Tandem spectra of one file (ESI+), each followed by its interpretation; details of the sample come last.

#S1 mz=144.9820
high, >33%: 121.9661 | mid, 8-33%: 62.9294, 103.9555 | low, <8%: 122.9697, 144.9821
Likely inorganic or metal-containing ion. It comes off at 563 s.

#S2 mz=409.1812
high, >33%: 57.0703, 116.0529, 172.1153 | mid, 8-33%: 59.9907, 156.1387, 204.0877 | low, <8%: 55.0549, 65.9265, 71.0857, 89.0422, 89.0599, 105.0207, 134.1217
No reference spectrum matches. Formula: undetermined. Low-mass fragments fit 156.1387 C9H18NO+, 89.0599 C4H9O2+, 57.0703 C4H9+, 55.0549 C4H7+. It comes off at 559 s.

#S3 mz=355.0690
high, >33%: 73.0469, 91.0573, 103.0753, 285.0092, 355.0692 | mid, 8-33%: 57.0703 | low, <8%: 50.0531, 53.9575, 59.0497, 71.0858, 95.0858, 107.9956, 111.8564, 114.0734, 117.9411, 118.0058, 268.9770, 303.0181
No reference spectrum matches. Formula: undetermined. Low-mass fragments fit 103.0753 C5H11O2+, 71.0858 C5H11+, 57.0703 C4H9+. It comes off at 575 s.

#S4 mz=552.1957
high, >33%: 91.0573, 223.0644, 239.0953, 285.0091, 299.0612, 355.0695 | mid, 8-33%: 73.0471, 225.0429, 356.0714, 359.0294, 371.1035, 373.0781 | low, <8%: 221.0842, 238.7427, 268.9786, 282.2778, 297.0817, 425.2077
Likely siloxane background ion. It comes off at 558 s.

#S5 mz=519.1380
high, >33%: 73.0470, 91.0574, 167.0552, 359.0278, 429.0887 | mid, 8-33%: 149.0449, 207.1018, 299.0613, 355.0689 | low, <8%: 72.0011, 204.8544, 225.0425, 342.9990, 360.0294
Likely siloxane background ion. It comes off at 561 s.

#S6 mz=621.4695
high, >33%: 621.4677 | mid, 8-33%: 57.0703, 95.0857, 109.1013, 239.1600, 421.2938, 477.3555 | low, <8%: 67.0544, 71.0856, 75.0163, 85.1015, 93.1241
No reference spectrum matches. Formula: undetermined. Low-mass fragments fit 109.1013 C8H13+, 95.0857 C7H11+, 85.1015 C6H13+, 71.0856 C5H11+, 67.0544 C5H7+, 57.0703 C4H9+. It comes off at 575 s.

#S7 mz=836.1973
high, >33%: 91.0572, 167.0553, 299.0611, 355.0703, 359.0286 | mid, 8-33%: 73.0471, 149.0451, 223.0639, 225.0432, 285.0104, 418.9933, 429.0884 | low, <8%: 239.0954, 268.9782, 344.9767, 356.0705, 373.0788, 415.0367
Likely siloxane background ion. It comes off at 565 s.

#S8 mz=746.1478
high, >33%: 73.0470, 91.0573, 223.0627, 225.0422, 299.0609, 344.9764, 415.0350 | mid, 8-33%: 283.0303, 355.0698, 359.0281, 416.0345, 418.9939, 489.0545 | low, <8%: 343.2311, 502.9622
Likely siloxane background ion. It comes off at 575 s.

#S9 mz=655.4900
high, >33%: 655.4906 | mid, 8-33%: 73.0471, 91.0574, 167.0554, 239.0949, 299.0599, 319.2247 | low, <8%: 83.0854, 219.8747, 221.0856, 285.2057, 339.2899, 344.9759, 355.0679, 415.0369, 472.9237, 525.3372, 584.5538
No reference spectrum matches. Formula: undetermined. Low-mass fragments fit 83.0854 C6H11+. It comes off at 574 s.

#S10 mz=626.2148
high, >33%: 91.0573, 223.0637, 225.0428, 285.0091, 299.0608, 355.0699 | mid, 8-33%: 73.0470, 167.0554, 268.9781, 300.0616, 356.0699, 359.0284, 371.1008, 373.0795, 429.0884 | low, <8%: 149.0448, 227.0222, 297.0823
Likely siloxane background ion. It comes off at 576 s.

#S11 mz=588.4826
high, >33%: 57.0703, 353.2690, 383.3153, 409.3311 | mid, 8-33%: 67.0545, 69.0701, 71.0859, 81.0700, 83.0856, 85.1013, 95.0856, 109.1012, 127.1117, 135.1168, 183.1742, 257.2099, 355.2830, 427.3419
Ion formula probably C33H66NO7+. It comes off at 560 s.
Peak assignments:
57.0703 C4H9+
67.0545 C5H7+
69.0701 C5H9+
71.0859 C5H11+
81.0700 C6H9+
83.0856 C6H11+
85.1013 C6H13+
95.0856 C7H11+
109.1012 C8H13+
127.1117 C8H15O+
135.1168 C10H15+
183.1742 C12H23O+
355.2830 C21H39O4+
383.3153 C23H43O4+
427.3419 C25H47O5+ (loss of C8H19NO2)

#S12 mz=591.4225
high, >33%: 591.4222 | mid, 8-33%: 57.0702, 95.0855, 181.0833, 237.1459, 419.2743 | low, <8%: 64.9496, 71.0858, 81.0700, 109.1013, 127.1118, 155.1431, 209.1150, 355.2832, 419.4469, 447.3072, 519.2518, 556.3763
Ion formula probably C33H60NaO7+. It comes off at 567 s.
Peak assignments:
57.0702 C4H9+
71.0858 C5H11+
81.0700 C6H9+
95.0855 C7H11+
109.1013 C8H13+
127.1118 C8H15O+
155.1431 C10H19O+
181.0833 C8H14NaO3+
209.1150 C10H18NaO3+
237.1459 C12H22NaO3+
447.3072 C25H44NaO5+ (loss of C8H16O2)
591.4222 C33H60NaO7+ (precursor)

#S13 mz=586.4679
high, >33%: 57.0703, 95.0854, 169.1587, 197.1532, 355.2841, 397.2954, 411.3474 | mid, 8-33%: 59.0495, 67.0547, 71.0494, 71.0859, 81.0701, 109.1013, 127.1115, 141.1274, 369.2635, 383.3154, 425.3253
Ion formula probably C33H64NO7+. It comes off at 568 s.
Peak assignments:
57.0703 C4H9+
59.0495 C3H7O+
67.0547 C5H7+
71.0494 C4H7O+
71.0859 C5H11+
81.0701 C6H9+
95.0854 C7H11+
109.1013 C8H13+
127.1115 C8H15O+
141.1274 C9H17O+
169.1587 C11H21O+
197.1532 C12H21O2+
355.2841 C21H39O4+
369.2635 C21H37O5+
383.3154 C23H43O4+
397.2954 C23H41O5+ (loss of C10H23NO2)
411.3474 C25H47O4+ (loss of C8H17NO3)
425.3253 C25H45O5+ (loss of C8H19NO2)

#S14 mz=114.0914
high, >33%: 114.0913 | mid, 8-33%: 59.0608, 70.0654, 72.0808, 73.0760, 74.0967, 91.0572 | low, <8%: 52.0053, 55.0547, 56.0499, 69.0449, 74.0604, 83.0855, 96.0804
Ion C6H12NO+, likely [M+H]+ of C6H11NO; structure open. It comes off at 556 s.
Peak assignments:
55.0547 C4H7+ (loss of C2H5NO)
56.0499 C3H6N+ (loss of C3H6O)
70.0654 C4H8N+ (loss of C2H4O)
72.0808 C4H10N+ (loss of C2H2O)
74.0604 C3H8NO+ (loss of C3H4)
96.0804 C6H10N+ (loss of H2O)
114.0913 C6H12NO+ (precursor)

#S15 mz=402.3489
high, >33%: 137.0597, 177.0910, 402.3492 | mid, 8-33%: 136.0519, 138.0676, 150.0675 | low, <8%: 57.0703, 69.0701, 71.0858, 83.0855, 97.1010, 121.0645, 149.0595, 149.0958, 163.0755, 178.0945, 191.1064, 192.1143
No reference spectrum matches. Formula: undetermined. Low-mass fragments fit 83.0855 C6H11+, 69.0701 C5H9+. It comes off at 573 s.

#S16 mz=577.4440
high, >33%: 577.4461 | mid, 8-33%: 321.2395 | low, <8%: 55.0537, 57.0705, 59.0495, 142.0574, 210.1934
Ion C33H62NaO6+, likely [M+Na]+ of C33H62O6; structure open. It comes off at 563 s.
Peak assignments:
55.0537 C4H7+
57.0705 C4H9+
59.0495 C3H7O+
321.2395 C18H34NaO3+
577.4461 C33H62NaO6+ (precursor)

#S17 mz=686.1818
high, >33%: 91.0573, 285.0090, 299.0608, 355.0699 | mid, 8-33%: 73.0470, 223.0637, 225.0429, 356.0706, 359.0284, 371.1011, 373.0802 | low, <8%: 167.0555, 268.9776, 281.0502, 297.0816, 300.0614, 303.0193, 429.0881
Likely siloxane background ion. It comes off at 567 s.

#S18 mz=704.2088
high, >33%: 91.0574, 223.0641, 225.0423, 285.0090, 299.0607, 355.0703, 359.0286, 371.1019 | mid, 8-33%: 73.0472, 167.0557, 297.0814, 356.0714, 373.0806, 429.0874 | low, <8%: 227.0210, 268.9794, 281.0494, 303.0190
Likely siloxane background ion. It comes off at 572 s.

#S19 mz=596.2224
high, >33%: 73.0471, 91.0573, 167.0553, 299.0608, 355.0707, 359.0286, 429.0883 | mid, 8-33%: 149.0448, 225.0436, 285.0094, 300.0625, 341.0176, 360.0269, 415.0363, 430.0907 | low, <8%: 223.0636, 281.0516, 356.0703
Likely siloxane background ion. It comes off at 560 s.

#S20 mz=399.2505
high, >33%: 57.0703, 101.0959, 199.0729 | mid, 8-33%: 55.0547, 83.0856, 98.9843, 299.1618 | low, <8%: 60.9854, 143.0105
[M+H]+ of C18H39O7P, probably Tri(butoxyethyl)phosphate, CCCCOCCOP(=O)(OCCOCCCC)OCCOCCCC. Class: Organic phosphoric acids and derivatives. It comes off at 560 s.
Peak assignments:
55.0547 C4H7+
57.0703 C4H9+ (piece *CCCC)
83.0856 C6H11+
98.9843 H4O4P+
101.0959 C6H13O+ (piece *CCOCCCC)
143.0105 C2H8O5P+
199.0729 C6H16O5P+
299.1618 C12H28O6P+ (piece *OP(=O)(OCCOCCCC)OCCOCCCC)
Chance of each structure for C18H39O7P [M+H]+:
Tri(butoxyethyl)phosphate, CCCCOCCOP(=O)(OCCOCCCC)OCCOCCCC, p=80%
none of these, p=20%

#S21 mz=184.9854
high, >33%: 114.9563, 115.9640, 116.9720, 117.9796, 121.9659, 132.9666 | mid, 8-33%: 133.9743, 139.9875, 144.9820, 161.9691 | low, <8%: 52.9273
Likely inorganic or metal-containing ion. It comes off at 572 s.

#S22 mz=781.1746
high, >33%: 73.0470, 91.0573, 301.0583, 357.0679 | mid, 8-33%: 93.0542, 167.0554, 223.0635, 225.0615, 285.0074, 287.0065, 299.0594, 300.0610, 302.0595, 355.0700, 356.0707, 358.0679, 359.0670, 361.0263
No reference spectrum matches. Formula: undetermined. Low-mass fragments fit 93.0542 C3H9O3+. It comes off at 566 s.

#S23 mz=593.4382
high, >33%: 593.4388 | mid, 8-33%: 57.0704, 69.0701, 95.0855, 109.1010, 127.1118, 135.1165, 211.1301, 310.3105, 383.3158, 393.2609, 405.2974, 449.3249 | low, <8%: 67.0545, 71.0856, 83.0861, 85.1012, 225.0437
Ion formula probably C33H62NaO7+. It comes off at 560 s.
Peak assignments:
57.0704 C4H9+
67.0545 C5H7+
69.0701 C5H9+
71.0856 C5H11+
83.0861 C6H11+
85.1012 C6H13+
95.0855 C7H11+
109.1010 C8H13+
127.1118 C8H15O+
135.1165 C10H15+
211.1301 C10H20NaO3+
383.3158 C23H43O4+
393.2609 C21H38NaO5+
405.2974 C23H42NaO4+ (loss of C10H20O3)
449.3249 C25H46NaO5+ (loss of C8H16O2)
593.4388 C33H62NaO7+ (precursor)

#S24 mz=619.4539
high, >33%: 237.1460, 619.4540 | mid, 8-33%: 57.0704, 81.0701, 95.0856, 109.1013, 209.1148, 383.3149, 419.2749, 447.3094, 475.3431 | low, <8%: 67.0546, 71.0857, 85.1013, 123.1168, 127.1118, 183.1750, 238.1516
Ion formula probably C35H64NaO7+. It comes off at 577 s.
Peak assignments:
57.0704 C4H9+
67.0546 C5H7+
71.0857 C5H11+
81.0701 C6H9+
85.1013 C6H13+
95.0856 C7H11+
109.1013 C8H13+
123.1168 C9H15+
127.1118 C8H15O+
183.1750 C12H23O+
209.1148 C10H18NaO3+
237.1460 C12H22NaO3+
383.3149 C23H43O4+
447.3094 C25H44NaO5+ (loss of C10H20O2)
619.4540 C35H64NaO7+ (precursor)

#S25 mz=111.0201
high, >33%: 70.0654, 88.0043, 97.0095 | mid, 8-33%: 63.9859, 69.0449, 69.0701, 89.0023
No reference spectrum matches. Formula: undetermined. It comes off at 564 s.

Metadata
Species named by the depositors: Homo sapiens
Instrument: Q Exactive
Preparation in this study: Thermo Q Exactive, C18 reversed-phase UHPLC, positive polarity data-dependent LC-MS/MS.
Product: Abbott Total Comfort
Material: baby formula
Method: C18 RP-UHPLC, positive mode, Q Exactive
Study: FOOD Project - Baby Formula
